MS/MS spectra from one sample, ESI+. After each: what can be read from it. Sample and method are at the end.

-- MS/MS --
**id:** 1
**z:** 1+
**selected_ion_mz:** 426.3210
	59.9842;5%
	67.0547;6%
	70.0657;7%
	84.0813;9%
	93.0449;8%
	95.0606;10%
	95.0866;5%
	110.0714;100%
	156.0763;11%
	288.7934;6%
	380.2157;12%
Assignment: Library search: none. No confident formula. Fragments with one fitting formula: 95.0866 C7H11+, 95.0606 C5H7N2+, 84.0813 C5H10N+, 70.0657 C4H8N+, 67.0547 C5H7+. RT 2.9 min.

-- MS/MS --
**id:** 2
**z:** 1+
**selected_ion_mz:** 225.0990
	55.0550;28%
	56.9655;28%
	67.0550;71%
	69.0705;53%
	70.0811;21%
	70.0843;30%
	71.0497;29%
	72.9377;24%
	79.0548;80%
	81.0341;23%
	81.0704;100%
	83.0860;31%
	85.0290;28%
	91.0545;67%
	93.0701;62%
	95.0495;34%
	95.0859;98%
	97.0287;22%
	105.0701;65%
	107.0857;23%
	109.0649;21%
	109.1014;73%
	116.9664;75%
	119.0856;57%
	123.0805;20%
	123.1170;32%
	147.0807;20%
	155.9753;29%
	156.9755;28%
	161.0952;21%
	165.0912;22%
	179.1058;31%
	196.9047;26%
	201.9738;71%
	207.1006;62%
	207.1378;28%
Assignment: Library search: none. Candidate ion formulas, none certain: C9H13N4O3+ (score 0.13, explains 72%). Fragments with one fitting formula: 109.1014 C8H13+, 107.0857 C8H11+, 105.0701 C8H9+, 95.0859 C7H11+, 93.0701 C7H9+, 91.0545 C7H7+, 83.0860 C6H11+, 81.0704 C6H9+, 79.0548 C6H7+, 69.0705 C5H9+, 67.0550 C5H7+, 55.0550 C4H7+. Possible markers: 91.0545 (benzyl or tropylium). RT 2.9 min.

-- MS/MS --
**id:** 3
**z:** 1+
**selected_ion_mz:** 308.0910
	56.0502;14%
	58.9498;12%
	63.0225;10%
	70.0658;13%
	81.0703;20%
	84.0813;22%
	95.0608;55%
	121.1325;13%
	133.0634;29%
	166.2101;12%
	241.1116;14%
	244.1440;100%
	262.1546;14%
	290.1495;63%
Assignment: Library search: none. No confident formula. Fragments with one fitting formula: 95.0608 C5H7N2+, 84.0813 C5H10N+, 81.0703 C6H9+, 70.0658 C4H8N+, 56.0502 C3H6N+. Possible markers: 84.0813 (lysine or pipecolate immonium). RT 2.9 min.

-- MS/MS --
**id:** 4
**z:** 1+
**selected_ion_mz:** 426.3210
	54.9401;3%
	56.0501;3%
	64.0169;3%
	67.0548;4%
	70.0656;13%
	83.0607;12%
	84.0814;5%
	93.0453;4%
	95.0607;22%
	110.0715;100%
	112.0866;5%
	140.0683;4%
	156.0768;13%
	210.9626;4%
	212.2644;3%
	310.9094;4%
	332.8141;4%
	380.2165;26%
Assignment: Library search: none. No confident formula. Fragments with one fitting formula: 95.0607 C5H7N2+, 84.0814 C5H10N+, 83.0607 C4H7N2+, 70.0656 C4H8N+. RT 2.9 min.

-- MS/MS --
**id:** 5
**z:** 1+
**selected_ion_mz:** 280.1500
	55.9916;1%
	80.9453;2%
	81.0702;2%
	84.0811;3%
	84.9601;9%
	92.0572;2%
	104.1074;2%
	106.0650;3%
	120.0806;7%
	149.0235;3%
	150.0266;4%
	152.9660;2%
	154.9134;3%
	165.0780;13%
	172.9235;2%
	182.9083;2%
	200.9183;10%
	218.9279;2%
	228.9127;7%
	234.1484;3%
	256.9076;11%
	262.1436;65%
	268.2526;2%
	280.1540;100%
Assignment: Likely inorganic or metal-containing ion. This scan alone may not settle the call. Estimated probability 0.78. RT 2.9 min.

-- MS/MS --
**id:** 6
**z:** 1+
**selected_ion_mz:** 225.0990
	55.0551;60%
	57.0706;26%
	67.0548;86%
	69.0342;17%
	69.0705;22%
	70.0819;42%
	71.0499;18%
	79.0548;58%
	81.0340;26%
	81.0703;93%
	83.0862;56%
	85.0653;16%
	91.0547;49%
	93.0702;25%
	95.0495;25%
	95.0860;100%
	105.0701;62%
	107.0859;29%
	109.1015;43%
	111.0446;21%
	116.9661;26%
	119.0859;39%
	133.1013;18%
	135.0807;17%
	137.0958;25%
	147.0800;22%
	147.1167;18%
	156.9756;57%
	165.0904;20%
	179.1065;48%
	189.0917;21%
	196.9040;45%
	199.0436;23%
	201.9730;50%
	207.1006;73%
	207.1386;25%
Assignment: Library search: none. Candidate ion formulas, none certain: C9H13N4O3+ (score 0.19, explains 71%). Fragments with one fitting formula: 133.1013 C10H13+, 119.0859 C9H11+, 109.1015 C8H13+, 107.0859 C8H11+, 105.0701 C8H9+, 95.0860 C7H11+, 93.0702 C7H9+, 91.0547 C7H7+, 83.0862 C6H11+, 81.0703 C6H9+, 79.0548 C6H7+, 69.0705 C5H9+, 67.0548 C5H7+, 57.0706 C4H9+, 55.0551 C4H7+. Possible markers: 91.0547 (benzyl or tropylium). RT 2.9 min.

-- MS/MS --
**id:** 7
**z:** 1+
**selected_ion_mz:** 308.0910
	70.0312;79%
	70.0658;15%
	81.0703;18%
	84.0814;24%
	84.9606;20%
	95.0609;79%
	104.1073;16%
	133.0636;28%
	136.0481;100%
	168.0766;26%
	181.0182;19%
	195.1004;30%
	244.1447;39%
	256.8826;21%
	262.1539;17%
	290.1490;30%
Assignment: Best ion formula, uncertain: C10H18N3O6S+. Estimated probability 0.51. RT 2.9 min.
Assigned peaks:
  70.0658 = C4H8N+
  81.0703 = C6H9+
  84.0814 = C5H10N+
  95.0609 = C5H7N2+
  104.1073 = C5H14NO+
  168.0766 = C7H10N3O2+
  181.0182 = C5H9O5S+

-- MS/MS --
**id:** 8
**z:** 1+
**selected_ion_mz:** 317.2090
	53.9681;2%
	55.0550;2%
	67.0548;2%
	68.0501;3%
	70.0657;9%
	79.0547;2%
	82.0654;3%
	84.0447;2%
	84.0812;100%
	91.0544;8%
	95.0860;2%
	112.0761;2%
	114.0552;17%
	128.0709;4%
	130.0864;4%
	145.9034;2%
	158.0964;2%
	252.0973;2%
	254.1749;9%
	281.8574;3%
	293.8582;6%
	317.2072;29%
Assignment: Ion C15H29N2O5+, likely [M+H]+ of C15H28N2O5; structure open. Likely class: Carboxylic acids and derivatives. Estimated probability 0.71. RT 2.9 min.
Assigned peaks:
  70.0657 = C4H8N+
  84.0812 = C5H10N+
  91.0544 = C7H7+
  114.0552 = C5H8NO2+
  128.0709 = C6H10NO2+
  130.0864 = C6H12NO2+
  254.1749 = C14H24NO3+
  317.2072 = precursor
Ranked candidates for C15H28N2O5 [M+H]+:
  9-[[(5S)-5-amino-5-carboxypentyl]amino]-9-oxononanoic acid, NC(CCCCNC(=O)CCCCCCCC(=O)O)C(=O)O (0.34)
  9-[[(1S)-5-amino-1-carboxypentyl]amino]-9-oxononanoic acid, NCCCCC(NC(=O)CCCCCCCC(=O)O)C(=O)O (in silico) (0.08)
  not listed (0.58)

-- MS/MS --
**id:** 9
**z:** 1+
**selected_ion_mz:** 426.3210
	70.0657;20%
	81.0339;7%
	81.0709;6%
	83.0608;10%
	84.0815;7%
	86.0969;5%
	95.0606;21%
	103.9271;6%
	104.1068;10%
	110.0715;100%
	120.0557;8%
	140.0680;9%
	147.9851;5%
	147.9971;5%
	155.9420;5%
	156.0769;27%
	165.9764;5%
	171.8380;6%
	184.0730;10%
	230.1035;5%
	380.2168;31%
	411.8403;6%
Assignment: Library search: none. No confident formula. Fragments with one fitting formula: 104.1068 C5H14NO+, 95.0606 C5H7N2+, 86.0969 C5H12N+, 84.0815 C5H10N+, 83.0608 C4H7N2+, 81.0709 C6H9+, 70.0657 C4H8N+. Possible markers: 70.0657 (proline immonium). RT 2.9 min.

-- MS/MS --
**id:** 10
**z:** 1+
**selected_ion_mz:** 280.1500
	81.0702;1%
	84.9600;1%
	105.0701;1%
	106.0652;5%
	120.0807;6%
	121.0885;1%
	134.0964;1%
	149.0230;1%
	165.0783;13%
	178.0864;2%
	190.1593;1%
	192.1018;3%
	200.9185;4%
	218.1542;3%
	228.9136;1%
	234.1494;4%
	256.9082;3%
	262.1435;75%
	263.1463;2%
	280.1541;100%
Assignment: Likely inorganic or metal-containing ion. This scan alone may not settle the call. Estimated probability 0.78. RT 2.9 min.

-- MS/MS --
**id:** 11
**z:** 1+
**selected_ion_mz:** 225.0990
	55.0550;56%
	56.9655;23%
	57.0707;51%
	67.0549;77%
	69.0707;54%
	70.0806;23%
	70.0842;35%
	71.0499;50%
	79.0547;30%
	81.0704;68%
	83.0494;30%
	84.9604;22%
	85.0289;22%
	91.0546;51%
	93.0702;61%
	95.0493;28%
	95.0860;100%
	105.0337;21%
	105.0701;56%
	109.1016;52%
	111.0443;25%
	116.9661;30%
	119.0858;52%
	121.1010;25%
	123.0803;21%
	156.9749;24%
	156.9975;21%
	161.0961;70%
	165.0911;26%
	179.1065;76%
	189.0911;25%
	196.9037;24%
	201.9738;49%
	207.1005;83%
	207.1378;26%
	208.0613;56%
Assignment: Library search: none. No confident formula. Fragments with one fitting formula: 119.0858 C9H11+, 109.1016 C8H13+, 105.0701 C8H9+, 95.0860 C7H11+, 93.0702 C7H9+, 91.0546 C7H7+, 81.0704 C6H9+, 79.0547 C6H7+, 69.0707 C5H9+, 67.0549 C5H7+, 57.0707 C4H9+, 55.0550 C4H7+. Possible markers: 91.0546 (benzyl or tropylium). RT 2.9 min.

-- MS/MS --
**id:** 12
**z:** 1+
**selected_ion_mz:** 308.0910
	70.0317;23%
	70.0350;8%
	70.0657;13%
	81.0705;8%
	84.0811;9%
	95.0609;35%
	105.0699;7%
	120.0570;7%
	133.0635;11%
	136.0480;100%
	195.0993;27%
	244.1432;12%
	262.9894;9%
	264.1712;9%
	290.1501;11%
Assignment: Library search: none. No confident formula. Fragments with one fitting formula: 105.0699 C8H9+, 95.0609 C5H7N2+, 84.0811 C5H10N+, 81.0705 C6H9+, 70.0657 C4H8N+. RT 2.9 min.

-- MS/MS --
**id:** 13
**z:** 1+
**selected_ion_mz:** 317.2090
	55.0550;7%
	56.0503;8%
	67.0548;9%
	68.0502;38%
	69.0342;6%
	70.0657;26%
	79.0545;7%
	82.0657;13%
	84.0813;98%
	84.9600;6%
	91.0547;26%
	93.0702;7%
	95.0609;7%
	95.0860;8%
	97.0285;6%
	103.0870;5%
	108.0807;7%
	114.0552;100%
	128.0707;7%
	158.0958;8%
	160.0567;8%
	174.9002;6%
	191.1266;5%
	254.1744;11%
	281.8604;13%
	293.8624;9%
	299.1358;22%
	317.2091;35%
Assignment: Best ion formula, uncertain: C15H29N2O5+. This scan alone may not settle the call. Estimated probability 0.82. RT 2.9 min.
Assigned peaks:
  55.0550 = C4H7+
  56.0503 = C3H6N+
  67.0548 = C5H7+
  68.0502 = C4H6N+
  69.0342 = C4H5O+
  70.0657 = C4H8N+
  79.0545 = C6H7+
  82.0657 = C5H8N+
  84.0813 = C5H10N+
  91.0547 = C7H7+
  93.0702 = C7H9+
  95.0609 = C5H7N2+
  95.0860 = C7H11+
  97.0285 = C5H5O2+
  103.0870 = C4H11N2O+
  108.0807 = C7H10N+
  114.0552 = C5H8NO2+
  128.0707 = C6H10NO2+
  158.0958 = C11H12N+
  191.1266 = C9H19O4+
  254.1744 = C14H24NO3+
  317.2091 = precursor
Ranked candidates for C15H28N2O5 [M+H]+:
  9-[[(5S)-5-amino-5-carboxypentyl]amino]-9-oxononanoic acid, NC(CCCCNC(=O)CCCCCCCC(=O)O)C(=O)O (0.25)
  9-[[(1S)-5-amino-1-carboxypentyl]amino]-9-oxononanoic acid, NCCCCC(NC(=O)CCCCCCCC(=O)O)C(=O)O (in silico) (0.06)
  not listed (0.69)

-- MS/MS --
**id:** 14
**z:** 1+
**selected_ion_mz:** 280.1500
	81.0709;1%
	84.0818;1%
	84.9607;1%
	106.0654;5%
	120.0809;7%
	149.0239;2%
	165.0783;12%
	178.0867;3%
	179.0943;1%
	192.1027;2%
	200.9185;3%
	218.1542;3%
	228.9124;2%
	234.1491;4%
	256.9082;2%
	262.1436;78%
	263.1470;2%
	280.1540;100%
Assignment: Likely inorganic or metal-containing ion. This scan alone may not settle the call. Estimated probability 0.78. RT 2.9 min.

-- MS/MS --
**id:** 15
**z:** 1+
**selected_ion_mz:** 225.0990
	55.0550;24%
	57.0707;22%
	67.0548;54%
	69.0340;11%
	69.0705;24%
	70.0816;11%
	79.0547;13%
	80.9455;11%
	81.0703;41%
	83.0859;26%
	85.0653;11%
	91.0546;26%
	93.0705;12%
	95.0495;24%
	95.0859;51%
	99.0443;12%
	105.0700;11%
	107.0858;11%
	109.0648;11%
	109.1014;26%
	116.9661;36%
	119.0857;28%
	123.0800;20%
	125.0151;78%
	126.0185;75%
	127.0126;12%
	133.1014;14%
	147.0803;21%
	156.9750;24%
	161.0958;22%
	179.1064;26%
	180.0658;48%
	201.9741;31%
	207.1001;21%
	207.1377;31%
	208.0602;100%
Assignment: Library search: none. No confident formula. Fragments with one fitting formula: 133.1014 C10H13+, 119.0857 C9H11+, 109.1014 C8H13+, 107.0858 C8H11+, 105.0700 C8H9+, 95.0859 C7H11+, 93.0705 C7H9+, 91.0546 C7H7+, 83.0859 C6H11+, 81.0703 C6H9+, 79.0547 C6H7+, 69.0705 C5H9+, 67.0548 C5H7+, 57.0707 C4H9+, 55.0550 C4H7+. Possible markers: 91.0546 (benzyl or tropylium). RT 3.0 min.

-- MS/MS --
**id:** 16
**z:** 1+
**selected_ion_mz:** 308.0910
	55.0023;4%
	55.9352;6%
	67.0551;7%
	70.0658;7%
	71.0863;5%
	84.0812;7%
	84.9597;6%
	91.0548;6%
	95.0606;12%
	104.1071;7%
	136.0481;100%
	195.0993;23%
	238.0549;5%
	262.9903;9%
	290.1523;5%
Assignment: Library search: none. Candidate ion formulas, none certain: C10H18N3O6S+ (score 0.15, explains 70%). Fragments with one fitting formula: 104.1071 C5H14NO+, 95.0606 C5H7N2+, 91.0548 C7H7+, 84.0812 C5H10N+, 70.0658 C4H8N+, 67.0551 C5H7+. RT 3.0 min.

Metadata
Sample origin: Papio
Mass spectrometer: Q Exactive
Preparation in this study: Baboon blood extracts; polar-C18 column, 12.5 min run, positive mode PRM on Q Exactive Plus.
Study design: Targeted PRM metabolomics of blood from baboons, some infected with Trypanosoma cruzi (Chagas disease), sampled at several time points after infection. Runs include blanks, pooled QCs and a standard mix.
Sample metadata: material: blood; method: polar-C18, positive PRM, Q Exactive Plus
Title: Massive UTEP BB Pos PRM 04192019
